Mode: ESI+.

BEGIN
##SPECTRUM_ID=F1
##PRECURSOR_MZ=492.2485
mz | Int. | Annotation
101.0705 | 37 | C4H9N2O+
104.0522 | 29 | C4H10NS+
119.0813 | 24 | C4H11N2O2+
120.0801 | 87 | 
121.0834 | 23 | 
136.0739 | 25 | C6H8N4+•
160.0780 | 60 | C7H14NOS+
175.1180 | 21 | 
197.1276 | 67 | C10H17N2O2+
205.0996 | 32 | 
215.0830 | 27 | C9H15N2O2S+
230.1132 | 43 | C9H16N3O4+
242.1490 | 100 | C11H20N3O3+
243.1333 | 67 | C11H19N2O4+
255.1439 | 24 | 
260.1597 | 23 | C11H22N3O4+
283.1262 | 18 | 
343.2053 | 17 | 
END
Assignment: Ion C20H38N5O7S+, likely [M+H]+ of C20H37N5O7S; structure open. Observed at 156 s.
Structure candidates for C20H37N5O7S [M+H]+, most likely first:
CSCCC(N)C(=O)NC(C(=O)NC(CCC(N)=O)C(=O)NC(CC(C)C)C(=O)O)C(C)O (in silico), p=8%
CCC(C)C(NC(=O)C(CCC(N)=O)NC(=O)C(NC(=O)C(N)CCSC)C(C)O)C(=O)O (in silico), p=4%
not listed, p=88%

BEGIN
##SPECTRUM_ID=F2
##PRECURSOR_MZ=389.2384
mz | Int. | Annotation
70.0661 | 22 | 
86.0968 | 100 | C5H12N+
110.0702 | 50 | C5H8N3+
113.0681 | 24 | 
120.0797 | 52 | 
129.1021 | 47 | 
130.0845 | 29 | 
131.0803 | 38 | C5H11N2O2+
136.0754 | 44 | C8H10NO+
141.0651 | 39 | C6H9N2O2+
147.1124 | 21 | 
158.0907 | 28 | C6H12N3O2+
159.0765 | 22 | C6H11N2O3+
175.1182 | 40 | 
185.1622 | 19 | 
187.1415 | 19 | 
204.1315 | 21 | 
231.1663 | 21 | 
END
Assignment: Tentative composition C17H33N4O6+. Observed at 157 s.

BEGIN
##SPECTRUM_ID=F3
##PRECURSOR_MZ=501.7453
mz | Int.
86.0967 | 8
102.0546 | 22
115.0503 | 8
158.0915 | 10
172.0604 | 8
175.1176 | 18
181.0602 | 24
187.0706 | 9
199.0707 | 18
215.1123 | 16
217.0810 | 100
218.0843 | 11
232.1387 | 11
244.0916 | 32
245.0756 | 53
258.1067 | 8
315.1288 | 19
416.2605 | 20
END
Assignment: By mass alone: 158.0915 C6H12N3O2+, 102.0546 C4H8NO2+, 86.0967 C5H12N+. No formula scored well. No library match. Observed at 157 s.

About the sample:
Species: Mus musculus
MS platform: impact
Sample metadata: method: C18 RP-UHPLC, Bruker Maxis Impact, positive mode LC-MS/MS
Keywords: GNPS, Metabolomics, mus musculus
Repository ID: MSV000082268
